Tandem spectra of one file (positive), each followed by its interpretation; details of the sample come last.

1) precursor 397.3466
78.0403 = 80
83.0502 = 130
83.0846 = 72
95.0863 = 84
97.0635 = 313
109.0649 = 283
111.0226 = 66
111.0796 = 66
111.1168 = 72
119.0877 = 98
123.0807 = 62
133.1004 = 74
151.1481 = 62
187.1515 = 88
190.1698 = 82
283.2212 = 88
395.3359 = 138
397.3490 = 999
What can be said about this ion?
Small ions: 151.1481 C11H19+, 123.0807 C8H11O+, 111.1168 C8H15+, 109.0649 C7H9O+. RT = 496 s

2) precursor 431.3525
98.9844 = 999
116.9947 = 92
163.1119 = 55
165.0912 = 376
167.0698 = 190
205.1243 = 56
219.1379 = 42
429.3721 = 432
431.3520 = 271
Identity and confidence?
Small ions: 165.0912 C10H13O2+, 163.1119 C11H15O+. RT = 500 s

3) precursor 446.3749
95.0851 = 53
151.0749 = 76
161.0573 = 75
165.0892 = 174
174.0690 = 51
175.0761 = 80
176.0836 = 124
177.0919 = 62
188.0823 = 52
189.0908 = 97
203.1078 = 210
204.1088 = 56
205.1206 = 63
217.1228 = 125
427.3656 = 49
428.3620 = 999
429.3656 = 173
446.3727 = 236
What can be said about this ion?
Small ions: 95.0851 C7H11+. Candidate ion formulas, none certain: C27H48N3O2+ (63% of fragment height). RT = 505 s

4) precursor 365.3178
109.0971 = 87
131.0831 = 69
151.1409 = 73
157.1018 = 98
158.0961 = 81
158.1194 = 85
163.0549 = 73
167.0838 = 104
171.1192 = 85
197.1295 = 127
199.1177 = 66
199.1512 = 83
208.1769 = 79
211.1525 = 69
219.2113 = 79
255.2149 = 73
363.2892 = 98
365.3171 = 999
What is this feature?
Small ions: 158.0961 C11H12N+, 157.1018 C12H13+. RT = 495 s

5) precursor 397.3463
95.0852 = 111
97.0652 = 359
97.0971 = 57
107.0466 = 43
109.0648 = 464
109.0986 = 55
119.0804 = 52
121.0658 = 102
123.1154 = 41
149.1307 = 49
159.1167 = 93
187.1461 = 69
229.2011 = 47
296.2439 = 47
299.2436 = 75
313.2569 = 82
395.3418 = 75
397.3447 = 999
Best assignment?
C28H45O+; most likely C28H44O as [M+H]+. No structure assigned. Class: Steroids and steroid derivatives. RT = 498 s.
Peaks: 95.0852 C7H11+; 97.0652 C6H9O+; 109.0648 C7H9O+; 159.1167 C12H15+
Chance of each structure for C28H44O [M+H]+: 0.14 C=C(C)C(C)CCC(C)C1CCC2C3CCC4=CC(=O)CCC4(C)C3CCC12C; 0.14 C=CC(C)CCCC(C)C1CCC2C3CCC4=CC(=O)CCC4(C)C3CCC12C; 0.12 CC(C)=C(C)CCC(C)C1CCC2C3CCC4=CC(=O)CCC4(C)C3CCC12C; 0.07 CC(C)C(C)C=CC(C)C1CCC2C3CCC4=CC(=O)CCC4(C)C3CCC12C; 0.04 Ergosta-4,24(28)-dien-3-one, C=C(CCC(C)C1CCC2C3CCC4=CC(=O)CCC4(C)C3CCC12C)C(C)C; 0.49 something else

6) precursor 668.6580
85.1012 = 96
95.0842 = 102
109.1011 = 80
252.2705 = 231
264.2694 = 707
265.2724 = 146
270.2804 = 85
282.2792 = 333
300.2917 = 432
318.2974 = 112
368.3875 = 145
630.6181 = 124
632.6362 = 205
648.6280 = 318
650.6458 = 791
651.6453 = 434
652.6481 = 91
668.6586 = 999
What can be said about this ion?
Likely the lipid Cer 42:0;O3 (C42H85NO4, [M+H]+). RT = 499 s.
Peaks: 85.1012 C6H13+; 109.1011 C8H13+; 264.2694 C18H34N+; 282.2792 C18H36NO+; 368.3875 C24H50NO+; 632.6362 C42H82NO2+ loss of 2 H2O; 650.6458 C42H84NO3+ loss of H2O; 668.6586 C42H86NO4+ (precursor)

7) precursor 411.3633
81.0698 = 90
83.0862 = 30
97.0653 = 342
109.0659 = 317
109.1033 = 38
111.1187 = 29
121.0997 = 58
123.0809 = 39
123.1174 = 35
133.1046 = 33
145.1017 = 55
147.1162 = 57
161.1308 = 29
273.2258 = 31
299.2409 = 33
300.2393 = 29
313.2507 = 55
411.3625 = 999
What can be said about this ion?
Tentative composition C29H47O+. This scan alone may not settle the call. RT = 519 s.
Peaks: 81.0698 C6H9+; 83.0862 C6H11+; 97.0653 C6H9O+; 123.0809 C8H11O+; 123.1174 C9H15+; 145.1017 C11H13+; 147.1162 C11H15+; 411.3625 C29H47O+ (precursor)
Chance of each structure for C29H46O [M+H]+: 0.04 Stigmasta-4,22-dien-3-one, CCC(C=CC(C)C1CCC2C3CCC4=CC(=O)CCC4(C)C3CCC12C)C(C)C; 0.04 C=C(CCC(C)C1CCC2C3CCC4=CC(=O)CCC4(C)C3CCC12C)C(C)(C)C; 0.04 CC(C)=C(C)CCC(C)C1CCC2C3C(C)CC4=CC(=O)CCC4(C)C3CCC12C; 0.03 CCC(=CCC(C)C)C(C)C1CCC2C3CCC4=CC(=O)CCC4(C)C3CCC12C; 0.03 C=C(C)C(C)(C)CCC(C)C1CCC2C3CCC4=CC(=O)CCC4(C)C3CCC12C; 0.82 something else

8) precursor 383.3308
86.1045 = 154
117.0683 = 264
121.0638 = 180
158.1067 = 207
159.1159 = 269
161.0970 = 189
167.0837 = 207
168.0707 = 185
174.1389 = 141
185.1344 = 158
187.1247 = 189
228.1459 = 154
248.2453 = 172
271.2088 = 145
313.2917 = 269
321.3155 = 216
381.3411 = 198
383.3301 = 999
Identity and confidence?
The ion is C27H43O+. This scan alone may not settle the call. RT = 509 s

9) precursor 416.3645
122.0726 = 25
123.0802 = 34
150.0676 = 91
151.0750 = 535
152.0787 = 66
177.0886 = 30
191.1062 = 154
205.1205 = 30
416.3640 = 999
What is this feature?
Small ions: 123.0802 C8H11O+. Candidate ion formulas, none certain: C24H51NO2P+ (61% of fragment height). RT = 523 s

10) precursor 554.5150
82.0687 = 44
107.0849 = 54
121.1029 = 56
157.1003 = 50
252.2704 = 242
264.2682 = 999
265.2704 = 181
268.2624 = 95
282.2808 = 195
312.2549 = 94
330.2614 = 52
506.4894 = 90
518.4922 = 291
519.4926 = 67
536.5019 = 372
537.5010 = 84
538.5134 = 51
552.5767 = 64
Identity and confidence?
Candidate ion formulas, none certain: C34H68NO4+ (37% of fragment height). Top candidate: [M+H]+ of C34H67NO4. Under C34H68NO4+: peaks explained: 536.5019 C34H66NO3+, 518.4922 C34H64NO2+, 264.2682 C18H34N+, 157.1003 C12H13+, 107.0849 C8H11+. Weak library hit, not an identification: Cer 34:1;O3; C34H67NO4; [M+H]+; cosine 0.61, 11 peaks. RT = 502 s

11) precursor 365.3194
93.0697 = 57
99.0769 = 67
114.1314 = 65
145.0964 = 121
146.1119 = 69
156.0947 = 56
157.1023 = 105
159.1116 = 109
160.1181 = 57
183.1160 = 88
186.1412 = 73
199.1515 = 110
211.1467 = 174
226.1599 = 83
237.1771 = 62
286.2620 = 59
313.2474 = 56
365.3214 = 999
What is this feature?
Tentative composition C27H41+. RT = 496 s

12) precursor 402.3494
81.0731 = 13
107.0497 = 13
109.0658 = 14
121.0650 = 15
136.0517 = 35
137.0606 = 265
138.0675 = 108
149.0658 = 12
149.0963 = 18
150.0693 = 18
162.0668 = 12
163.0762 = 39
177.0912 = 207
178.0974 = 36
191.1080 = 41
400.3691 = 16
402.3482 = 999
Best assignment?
Small ions: 149.0963 C10H13O+, 121.0650 C8H9O+. RT = 507 s

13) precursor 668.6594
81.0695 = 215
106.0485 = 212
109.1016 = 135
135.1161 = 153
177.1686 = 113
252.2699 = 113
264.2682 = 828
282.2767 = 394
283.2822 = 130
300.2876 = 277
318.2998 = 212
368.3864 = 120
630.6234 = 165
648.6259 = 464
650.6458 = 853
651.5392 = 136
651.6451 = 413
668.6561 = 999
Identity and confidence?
Small ions: 109.1016 C8H13+, 81.0695 C6H9+. RT = 495 s

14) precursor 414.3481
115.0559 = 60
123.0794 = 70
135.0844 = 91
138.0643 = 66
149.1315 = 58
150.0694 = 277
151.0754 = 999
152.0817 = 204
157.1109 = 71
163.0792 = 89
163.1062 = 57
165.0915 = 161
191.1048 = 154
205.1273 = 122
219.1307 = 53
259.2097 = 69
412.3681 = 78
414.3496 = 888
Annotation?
Small ions: 165.0915 C10H13O2+, 152.0817 C7H10N3O+. RT = 500 s

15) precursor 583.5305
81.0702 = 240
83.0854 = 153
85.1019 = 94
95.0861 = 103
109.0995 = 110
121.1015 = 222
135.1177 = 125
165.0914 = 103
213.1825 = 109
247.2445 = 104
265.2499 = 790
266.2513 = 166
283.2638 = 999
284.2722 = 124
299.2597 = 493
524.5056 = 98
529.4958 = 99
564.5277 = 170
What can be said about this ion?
The ion is C36H71O5+. This scan alone may not settle the call. RT = 504 s

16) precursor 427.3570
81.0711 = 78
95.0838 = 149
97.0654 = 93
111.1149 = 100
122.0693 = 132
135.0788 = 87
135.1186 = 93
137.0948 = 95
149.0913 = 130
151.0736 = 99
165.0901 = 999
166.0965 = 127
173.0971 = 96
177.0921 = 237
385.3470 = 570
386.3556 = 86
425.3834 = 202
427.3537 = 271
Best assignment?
C29H47O2+; most likely C29H46O2 as [M+H]+. No structure assigned. Class: Prenol lipids. RT = 517 s.
Peaks: 97.0654 C6H9O+; 165.0901 C10H13O2+; 385.3470 C27H45O+ loss of C2H2O; 427.3537 C29H47O2+ (precursor)
Chance of each structure for C29H46O2 [M+H]+: 0.22 CC(C)=CCCC(C)=CCCC(C)CCCC1(C)CCc2c(C)c(O)c(C)c(C)c2O1; 0.05 Cc1c(C)c2c(c(C)c1O)CCC(C)(CCCC(C)CC=CC(C)C=CCC(C)C)O2; 0.03 CC(C)=CCCC(C)CCCC(C)=CCCC1(C)CCc2c(C)c(O)c(C)c(C)c2O1 (in silico); 0.70 something else

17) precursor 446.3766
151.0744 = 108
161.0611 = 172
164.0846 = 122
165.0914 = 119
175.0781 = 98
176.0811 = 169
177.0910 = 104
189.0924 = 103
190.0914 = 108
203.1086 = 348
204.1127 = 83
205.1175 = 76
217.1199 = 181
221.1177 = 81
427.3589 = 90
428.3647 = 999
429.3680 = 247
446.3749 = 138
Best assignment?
Small ions: 165.0914 C10H13O2+. RT = 506 s

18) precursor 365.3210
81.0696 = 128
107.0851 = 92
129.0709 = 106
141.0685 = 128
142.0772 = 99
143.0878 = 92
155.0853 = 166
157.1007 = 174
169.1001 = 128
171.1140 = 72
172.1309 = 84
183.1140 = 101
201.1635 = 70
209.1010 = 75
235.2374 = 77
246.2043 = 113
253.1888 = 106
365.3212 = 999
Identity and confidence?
Tentative composition C27H41+. This scan alone may not settle the call. RT = 499 s

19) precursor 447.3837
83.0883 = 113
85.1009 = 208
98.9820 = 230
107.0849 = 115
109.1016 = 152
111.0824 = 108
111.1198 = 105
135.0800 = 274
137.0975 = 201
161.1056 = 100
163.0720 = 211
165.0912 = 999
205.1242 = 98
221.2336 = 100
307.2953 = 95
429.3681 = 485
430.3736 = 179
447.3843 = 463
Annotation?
Tentative composition C29H51O3+. RT = 513 s

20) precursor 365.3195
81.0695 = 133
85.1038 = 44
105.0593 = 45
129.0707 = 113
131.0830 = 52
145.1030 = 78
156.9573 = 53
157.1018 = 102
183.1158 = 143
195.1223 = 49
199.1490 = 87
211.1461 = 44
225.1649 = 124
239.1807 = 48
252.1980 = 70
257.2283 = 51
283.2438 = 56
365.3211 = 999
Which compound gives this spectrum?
Tentative composition C27H41+. RT = 497 s

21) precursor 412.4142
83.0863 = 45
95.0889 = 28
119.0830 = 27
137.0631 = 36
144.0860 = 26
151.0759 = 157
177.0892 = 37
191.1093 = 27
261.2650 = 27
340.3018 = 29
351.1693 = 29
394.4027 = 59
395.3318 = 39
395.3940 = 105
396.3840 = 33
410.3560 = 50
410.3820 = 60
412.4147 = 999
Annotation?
The ion is C26H54NO2+. RT = 495 s

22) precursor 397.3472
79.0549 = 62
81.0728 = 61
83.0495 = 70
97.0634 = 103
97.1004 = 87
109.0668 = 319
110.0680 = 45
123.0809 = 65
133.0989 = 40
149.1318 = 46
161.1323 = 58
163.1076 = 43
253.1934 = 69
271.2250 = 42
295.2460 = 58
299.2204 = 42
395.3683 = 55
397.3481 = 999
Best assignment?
The ion is C28H45O+. This scan alone may not settle the call. RT = 499 s

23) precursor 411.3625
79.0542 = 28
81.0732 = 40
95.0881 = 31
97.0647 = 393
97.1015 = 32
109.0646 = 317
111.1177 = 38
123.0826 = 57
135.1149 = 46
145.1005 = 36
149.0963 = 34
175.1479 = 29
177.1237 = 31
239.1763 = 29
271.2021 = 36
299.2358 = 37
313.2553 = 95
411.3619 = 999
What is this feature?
Tentative composition C29H47O+. This scan alone may not settle the call. RT = 518 s.
Peaks: 79.0542 C6H7+; 97.0647 C6H9O+; 97.1015 C7H13+; 109.0646 C7H9O+; 111.1177 C8H15+; 145.1005 C11H13+; 149.0963 C10H13O+; 175.1479 C13H19+; 299.2358 C21H31O+ loss of C8H16; 411.3619 C29H47O+ (precursor)
Chance of each structure for C29H46O [M+H]+: 0.04 Stigmasta-4,22-dien-3-one, CCC(C=CC(C)C1CCC2C3CCC4=CC(=O)CCC4(C)C3CCC12C)C(C)C; 0.04 C=C(CCC(C)C1CCC2C3CCC4=CC(=O)CCC4(C)C3CCC12C)C(C)(C)C; 0.04 CC(C)=C(C)CCC(C)C1CCC2C3C(C)CC4=CC(=O)CCC4(C)C3CCC12C; 0.04 CCC(=CCC(C)C)C(C)C1CCC2C3CCC4=CC(=O)CCC4(C)C3CCC12C; 0.03 C=C(C)C(C)(C)CCC(C)C1CCC2C3CCC4=CC(=O)CCC4(C)C3CCC12C; 0.81 something else

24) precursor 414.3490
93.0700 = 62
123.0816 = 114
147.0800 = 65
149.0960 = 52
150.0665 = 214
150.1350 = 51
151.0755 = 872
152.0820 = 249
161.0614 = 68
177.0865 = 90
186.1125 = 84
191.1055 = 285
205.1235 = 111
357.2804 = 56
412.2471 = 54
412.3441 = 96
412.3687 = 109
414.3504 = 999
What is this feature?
Small ions: 152.0820 C7H10N3O+, 151.0755 C9H11O2+, 149.0960 C10H13O+, 93.0700 C7H9+. RT = 498 s

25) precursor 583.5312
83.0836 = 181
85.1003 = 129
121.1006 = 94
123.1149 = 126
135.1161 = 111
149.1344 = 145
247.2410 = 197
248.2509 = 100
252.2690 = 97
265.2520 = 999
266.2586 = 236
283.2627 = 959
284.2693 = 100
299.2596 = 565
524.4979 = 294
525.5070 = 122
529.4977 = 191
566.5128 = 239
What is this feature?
Small ions: 121.1006 C9H13+. RT = 505 s

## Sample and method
Source: Homo sapiens
Acquired on: maXis
Preparation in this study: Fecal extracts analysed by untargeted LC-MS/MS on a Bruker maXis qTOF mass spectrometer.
Method: maXis qTOF LC-MS/MS
Plant types per week: fewer than 5
Material: feces
Project: Feature-Based Molecular Networking Workshop - American Gut subset with metadata for plant consumption
